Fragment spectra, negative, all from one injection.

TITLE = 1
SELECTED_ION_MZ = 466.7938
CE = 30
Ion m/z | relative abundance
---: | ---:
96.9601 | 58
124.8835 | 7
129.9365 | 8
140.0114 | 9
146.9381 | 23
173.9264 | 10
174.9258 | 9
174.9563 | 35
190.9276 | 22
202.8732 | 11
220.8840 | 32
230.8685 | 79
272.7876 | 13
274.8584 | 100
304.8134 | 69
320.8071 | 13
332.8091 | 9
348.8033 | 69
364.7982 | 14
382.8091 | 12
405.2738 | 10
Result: Reads as inorganic or metal-containing ion. Estimated probability 0.80. Eluted at 453 s.

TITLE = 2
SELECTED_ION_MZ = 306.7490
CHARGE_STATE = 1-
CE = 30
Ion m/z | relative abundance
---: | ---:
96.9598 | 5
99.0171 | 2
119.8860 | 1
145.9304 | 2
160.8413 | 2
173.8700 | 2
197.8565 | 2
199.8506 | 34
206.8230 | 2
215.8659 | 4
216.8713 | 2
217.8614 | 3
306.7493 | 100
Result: Reads as inorganic or metal-containing ion. Estimated probability 0.80. Eluted at 450 s.

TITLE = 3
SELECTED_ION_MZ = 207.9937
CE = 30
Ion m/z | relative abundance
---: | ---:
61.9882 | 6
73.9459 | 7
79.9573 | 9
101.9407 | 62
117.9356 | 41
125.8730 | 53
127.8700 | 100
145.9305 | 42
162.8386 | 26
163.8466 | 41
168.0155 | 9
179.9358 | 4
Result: Reads as inorganic or metal-containing ion. Estimated probability 0.80. The spectrum may be mixed. Eluted at 456 s.

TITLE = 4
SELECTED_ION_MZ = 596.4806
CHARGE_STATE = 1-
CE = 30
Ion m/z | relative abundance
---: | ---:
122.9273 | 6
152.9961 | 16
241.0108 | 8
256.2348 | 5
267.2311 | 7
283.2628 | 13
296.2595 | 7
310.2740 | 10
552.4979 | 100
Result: Formula candidates: C35H67NO4P- 0.13. Eluted at 438 s.

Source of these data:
Sample origin: Mus musculus
MS platform: Thermo Orbitrap Exploris 120
Preparation in this study: Ileal contents extracted with 80% methanol-water by vortex and ultrasonication at low temperature; ACQUITY UPLC HSS T3 column; Thermo Orbitrap Exploris 120, DDA, positive and negative HESI modes; QC injected periodically.
Dose: 12 mg/kg
Treatment: sodium fluoride (gavage)
Extract: 80% methanol-water
Strain: C57BL/6J
Material: ileal contents
Time: 8 weeks
Study: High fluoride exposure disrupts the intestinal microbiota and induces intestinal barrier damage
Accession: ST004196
